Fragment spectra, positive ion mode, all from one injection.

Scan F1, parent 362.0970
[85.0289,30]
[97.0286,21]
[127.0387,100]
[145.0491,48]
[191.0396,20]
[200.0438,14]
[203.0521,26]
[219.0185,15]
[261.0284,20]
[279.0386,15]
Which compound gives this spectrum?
Mass differences fit C6H10O5 to 200.0438. By mass alone: 127.0387 C6H7O3+, 97.0286 C5H5O2+, 85.0289 C4H5O2+. Formula: undetermined. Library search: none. Retention time: 0.3 min.

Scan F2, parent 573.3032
[98.9844,3]
[155.0102,14] "C3H8O5P+"
[173.0216,3]
[239.2375,4]
[261.0353,2]
[313.2739,100] "C19H37O3+"
[314.2769,23]
[335.0778,3]
Which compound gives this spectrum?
Probably LPI 16:0, C25H49O12P, as [M+H]+. Retention time: 6.8 min.

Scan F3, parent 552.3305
[86.0962,2]
[104.1069,22] "C5H14NO+"
[124.9991,6] "C2H6O4P+"
[184.0734,100] "C5H15NO4P+"
[185.0743,6]
[258.1076,2]
[335.0505,4]
[516.2977,3]
[534.3215,8]
[552.3298,15] "precursor"
What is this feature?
A weak lead: LPC 18:2;O2, C26H50NO9P, [M+H]+. Retention time: 5.3 min.

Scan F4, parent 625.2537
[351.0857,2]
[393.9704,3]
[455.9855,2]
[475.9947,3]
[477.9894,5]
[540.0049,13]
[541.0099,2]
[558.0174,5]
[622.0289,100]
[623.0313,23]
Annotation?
Tentative composition C36H37N2O8+. Much of the strong signal is not assigned to this ion. Retention time: 5.4 min.

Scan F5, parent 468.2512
[145.0280,27] "C9H5O2+"
[147.0443,64] "C9H7O2+"
[177.0553,100] "C10H9O3+"
[204.1014,89] "C12H14NO2+"
[205.1050,12]
[248.1275,10] "C14H18NO3+"
[275.1730,8]
[292.2040,18] "C18H28O3+•"
[322.2144,23] "C19H30O4+•"
[468.2488,47] "precursor"
Which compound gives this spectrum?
Tentatively COc1cc(C=CC(=O)N(CCCCN)CCCNC(=O)C=Cc2ccc(O)cc2)ccc1O or a related isomer (C26H33N3O5, [M+H]+). Retention time: 3.9 min.
Ranked candidates for C26H33N3O5 [M+H]+: COc1cc(C=CC(=O)N(CCCCN)CCCNC(=O)C=Cc2ccc(O)cc2)ccc1O (24%); COc1cc(C=CC(=O)NCCCCNCCCNC(=O)C=Cc2ccc(O)cc2)ccc1O (8%); COc1cc(C=CC(=O)NCCCCN(CCCN)C(=O)C=Cc2ccc(O)cc2)ccc1O (3%); other (65%)

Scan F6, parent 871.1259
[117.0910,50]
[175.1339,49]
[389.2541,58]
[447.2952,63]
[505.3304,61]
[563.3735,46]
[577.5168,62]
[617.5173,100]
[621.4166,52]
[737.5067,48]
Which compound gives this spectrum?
By mass alone: 117.0910 C6H13O2+. Formula: undetermined. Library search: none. Retention time: 10.7 min.

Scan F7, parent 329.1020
[105.0693,2]
[146.0355,3]
[161.0592,17] "C10H9O2+ loss of C8H8O4"
[180.0055,22]
[181.0076,2]
[195.0285,100] "C9H7O5+ loss of C9H10O"
[196.0327,8]
[198.0155,5]
[329.1023,5] "precursor"
What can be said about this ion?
Likely Betagarin, COc1ccccc1C1CC(=O)c2c(cc3c(c2OC)OCO3)O1 (C18H16O6, [M+H]+). Likely class: Flavonoids. Retention time: 6.2 min.
Ranked candidates for C18H16O6 [M+H]+: Betagarin, COc1ccccc1C1CC(=O)c2c(cc3c(c2OC)OCO3)O1 (74%); other (26%)

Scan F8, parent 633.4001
[189.1633,25] "C14H21+"
[191.1792,100] "C14H23+"
[192.1826,15]
[203.1796,75] "C15H23+"
[204.1833,16]
[205.1946,16] "C15H25+"
[235.1691,11] "C15H23O2+"
[249.1843,35] "C16H25O2+"
[439.3571,58] "C30H47O2+ loss of C6H10O7"
[440.3605,22]
What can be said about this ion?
[M+H]+ of C36H56O9; probably Calenduloside E, CC1(C)CCC2(C(=O)O)CCC3(C)C(=CCC4C5(C)CCC(OC6OC(C(=O)O)C(O)C(O)C6O)C(C)(C)C5CCC43C)C2C1 or a near isomer. Likely class: Prenol lipids. Retention time: 5.5 min.
Ranked candidates for C36H56O9 [M+H]+: Calenduloside E, CC1(C)CCC2(C(=O)O)CCC3(C)C(=CCC4C5(C)CCC(OC6OC(C(=O)O)C(O)C(O)C6O)C(C)(C)C5CCC43C)C2C1 (79%); CC1CCC2(C(=O)O)CCC3(C)C(=CCC4C5(C)CCC(OC(=O)C(O)C(O)C(O)C(O)C=O)C(C)(C)C5CCC43C)C2C1C (4%); other (17%)

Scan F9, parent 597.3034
[95.0848,3]
[98.9842,6] "H4O4P+"
[109.1010,4] "C8H13+"
[121.1013,4]
[155.0102,12] "C3H8O5P+"
[173.0221,4]
[261.0376,6] "C6H14O9P+"
[263.2374,10] "C18H31O+"
[337.2725,100] "C21H37O3+"
[338.2758,22]
Best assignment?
A weak lead: LPI 18:2, C27H49O12P, [M+H]+. Retention time: 6.6 min.

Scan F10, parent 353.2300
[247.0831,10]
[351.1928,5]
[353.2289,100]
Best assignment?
Tentative composition C18H34NaO5+. A better scan would help confirm this. Retention time: 5.2 min.

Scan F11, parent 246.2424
[70.0659,3]
[88.0759,12]
[102.0922,4]
[106.0875,7]
[120.0762,2]
[202.2184,5]
[228.2313,16] "C14H30NO+ loss of H2O"
[229.2350,3]
[246.2430,100] "precursor"
Annotation?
The ion is C14H32NO2+. A better scan would help confirm this. Retention time: 5.1 min.

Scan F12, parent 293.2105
[91.0557,4]
[95.0494,7] "C6H7O+ loss of C12H22O2"
[107.0858,4] "C8H11+ loss of C10H18O3"
[109.0657,3] "C7H9O+ loss of C11H20O2"
[121.0620,7]
[149.0959,4] "C10H13O+ loss of C8H16O2"
[151.1109,15] "C10H15O+ loss of C8H14O2"
[165.1279,6] "C11H17O+ loss of C7H12O2"
[223.1379,3]
[293.2104,100] "precursor"
Identity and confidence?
The ion is C18H29O3+. A better scan would help confirm this. Retention time: 6.8 min.
Ranked candidates for C18H28O3 [M+H]+: CCCCCc1ccc(C=CCCCCCCC(=O)O)o1 (in silico) (10%); other (90%)

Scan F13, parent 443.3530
[107.0843,9]
[133.1024,8]
[145.1008,8] "C11H13+"
[149.0600,40] "C9H9O2+"
[157.1016,9] "C12H13+"
[241.1589,10] "C17H21O+"
[275.1653,18]
[317.2469,100] "C21H33O2+ loss of C8H14O"
[318.2509,37]
[443.3504,22] "precursor"
Best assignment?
Tentative composition C29H47O3+. Retention time: 8.9 min.

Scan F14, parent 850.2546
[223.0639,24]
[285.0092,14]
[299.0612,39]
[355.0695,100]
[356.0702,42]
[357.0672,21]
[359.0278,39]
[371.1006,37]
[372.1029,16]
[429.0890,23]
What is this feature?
Likely siloxane background ion. Retention time: 10.9 min.

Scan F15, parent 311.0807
[92.0497,10] "C6H6N+ (piece *c1ccc(N)cc1)"
[108.0442,39] "C6H6NO+"
[154.0608,12] "C6H8N3O2+ (piece *Nc1cc(OC)nc(OC)n1)"
[155.0681,7]
[156.0111,36] "C6H6NO2S+ (piece *S(=O)(=O)c1ccc(N)cc1)"
[156.0766,100] "C6H10N3O2+ (piece *Nc1cc(OC)nc(OC)n1)"
[173.0583,8]
[218.0226,8] "C6H8N3O4S+ (piece *S(=O)(=O)Nc1cc(OC)nc(OC)n1)"
[245.1031,10] "C12H13N4O2+ loss of H2O2S"
[311.0808,15] "precursor"
Identity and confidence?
Likely Sulfadimethoxine, COc1cc(NS(=O)(=O)c2ccc(N)cc2)nc(OC)n1 (C12H14N4O4S, [M+H]+). Likely class: Benzene and substituted derivatives. Retention time: 4.4 min.
Ranked candidates for C12H14N4O4S [M+H]+: Sulfadimethoxine, COc1cc(NS(=O)(=O)c2ccc(N)cc2)nc(OC)n1 (79%); sulphamoprine, COc1cc(OC)nc(NS(=O)(=O)c2ccc(N)cc2)n1 (9%); Sulfadoxine, COc1ncnc(NS(=O)(=O)c2ccc(N)cc2)c1OC (5%); other (7%)

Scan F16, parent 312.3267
[71.0489,3] "C4H7O+"
[88.0764,14] "C4H10NO+"
[312.3250,100] "precursor"
Best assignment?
Likely formula C20H41NO ([M+H]+, ion C20H42NO+). Retention time: 9.4 min.
Ranked candidates for C20H41NO [M+H]+: N-hexadecylbutanamide, CCCCCCCCCCCCCCCCNC(=O)CCC (46%); other (54%)

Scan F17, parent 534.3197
[86.0978,3]
[104.1072,19] "C5H14NO+"
[124.9992,4] "C2H6O4P+"
[184.0728,100] "C5H15NO4P+"
[185.0767,6]
[258.1096,3]
[516.3099,3]
[518.3259,5]
[534.3207,17] "precursor"
Identity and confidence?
Tentative composition C26H49NO8P+. Likely class: Glycerophospholipids. Retention time: 6.0 min.

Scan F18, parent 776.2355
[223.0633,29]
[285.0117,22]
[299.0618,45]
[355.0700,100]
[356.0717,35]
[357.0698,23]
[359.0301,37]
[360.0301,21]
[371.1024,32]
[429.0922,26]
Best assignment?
Likely siloxane background ion. Retention time: 10.5 min.

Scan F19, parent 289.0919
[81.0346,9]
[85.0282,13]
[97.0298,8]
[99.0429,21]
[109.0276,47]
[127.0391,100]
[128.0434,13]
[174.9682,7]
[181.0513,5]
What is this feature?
Mass differences fit C6H10O5 to 127.0391, C6H12O6 to 109.0276. By mass alone: 127.0391 C6H7O3+, 85.0282 C4H5O2+. Formula: undetermined. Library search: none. Retention time: 0.3 min.

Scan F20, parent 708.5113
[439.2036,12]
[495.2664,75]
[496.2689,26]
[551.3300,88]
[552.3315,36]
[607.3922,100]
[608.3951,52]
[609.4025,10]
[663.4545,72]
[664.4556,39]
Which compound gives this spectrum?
Mass differences fit C2H7N to 663.4545. Ranked ion formulas (unconfirmed): C44H71NO4P+, score 0.13. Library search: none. Retention time: 11.8 min.

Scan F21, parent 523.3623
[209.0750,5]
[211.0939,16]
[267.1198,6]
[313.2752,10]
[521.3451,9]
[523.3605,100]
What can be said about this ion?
Tentative composition C28H52NaO7+. Retention time: 9.1 min.

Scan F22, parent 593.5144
[95.0858,8] "C7H11+"
[245.2270,7] "C18H29+"
[257.2475,6] "C16H33O2+"
[263.2379,11] "C18H31O+"
[313.2738,100] "C19H37O3+"
[314.2777,21]
[337.2740,65] "C21H37O3+"
[338.2773,20]
[575.5071,19]
[576.5045,8]
Identity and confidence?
Tentative composition C37H69O5+. Retention time: 10.6 min.

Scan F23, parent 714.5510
[250.2535,12] "C17H32N+"
[262.2528,100] "C18H32N+"
[263.2558,21]
[272.2591,6] "C16H34NO2+"
[280.2638,12] "C18H34NO+"
[516.4788,21] "C34H62NO2+ loss of C6H14O7"
[517.4811,9]
[534.4883,15] "C34H64NO3+ loss of C6H12O6"
[535.4916,7]
[696.5413,6] "C40H74NO8+ loss of H2O"
Annotation?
A weak lead: HexCer 34:2;O3, C40H75NO9, [M+H]+. Retention time: 10.0 min.

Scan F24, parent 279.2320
[67.0555,24]
[79.0546,15] "C6H7+"
[81.0702,82] "C6H9+ loss of C12H22O2"
[93.0693,14] "C7H9+ loss of C11H22O2"
[95.0856,100] "C7H11+ loss of C11H20O2"
[107.0846,17] "C8H11+ loss of C10H20O2"
[109.1016,23] "C8H13+ loss of C10H18O2"
[121.1030,12]
[131.0856,24] "C10H11+ loss of C8H20O2"
[173.1317,18]
What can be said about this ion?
Probably FA 18:3, C18H30O2, as [M+H]+. Retention time: 7.1 min.

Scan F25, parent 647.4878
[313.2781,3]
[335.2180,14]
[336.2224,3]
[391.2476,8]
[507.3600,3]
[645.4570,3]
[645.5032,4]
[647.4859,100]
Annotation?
Tentative composition C37H68NaO7+. A better scan would help confirm this. Retention time: 10.3 min.

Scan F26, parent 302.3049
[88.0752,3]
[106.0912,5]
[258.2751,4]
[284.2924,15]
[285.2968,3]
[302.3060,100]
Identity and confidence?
Likely formula C18H39NO2 ([M+H]+, ion C18H40NO2+). Retention time: 6.5 min.

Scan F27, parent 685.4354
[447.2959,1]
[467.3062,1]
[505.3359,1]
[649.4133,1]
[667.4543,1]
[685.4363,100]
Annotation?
The ion is C42H63NaO4P+. Another ion of the same compound would help confirm this. Retention time: 11.7 min.

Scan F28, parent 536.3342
[86.0977,4]
[104.1069,20] "C5H14NO+"
[124.9996,5] "C2H6O4P+"
[184.0730,100] "C5H15NO4P+"
[185.0760,7]
[258.1108,3]
[500.3129,2]
[518.3229,14] "C26H49NO7P+ loss of H2O"
[519.3285,6]
[534.3215,11]
Best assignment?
Likely formula C26H50NO8P ([M+H]+, ion C26H51NO8P+). Likely class: Glycerophospholipids. Retention time: 5.9 min.

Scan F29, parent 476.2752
[120.9648,8]
[195.0016,11]
[308.9491,5]
[313.2737,34] "C19H37O3+ loss of C2H7NNaO4P"
[314.2780,8]
[415.2249,10]
[433.2329,100] "C19H39NaO7P+ loss of C2H5N"
[434.2363,22]
[449.1970,6]
[476.2697,6] "precursor"
Which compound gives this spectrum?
A weak lead: LPE 16:0, C21H44NO7P, [M+Na]+. Another ion of the same compound would help confirm this. Retention time: 7.0 min.

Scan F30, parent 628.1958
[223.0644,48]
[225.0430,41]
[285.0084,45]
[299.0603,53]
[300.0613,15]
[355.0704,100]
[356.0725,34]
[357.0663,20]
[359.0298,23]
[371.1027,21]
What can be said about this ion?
Likely siloxane background ion. Retention time: 9.5 min.

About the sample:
Source given for the study: food metagenome
Instrument: maXis
Method: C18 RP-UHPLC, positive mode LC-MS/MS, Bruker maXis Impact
Food description: beet pulp shreds with molasses 40
Material: Beet_pulp
Extract: ethanol
Data set: GFOP - Food - Plate22 grain complex
Tags: Global FoodOmics, GFOP, grain, complex, metabolome, microbiome
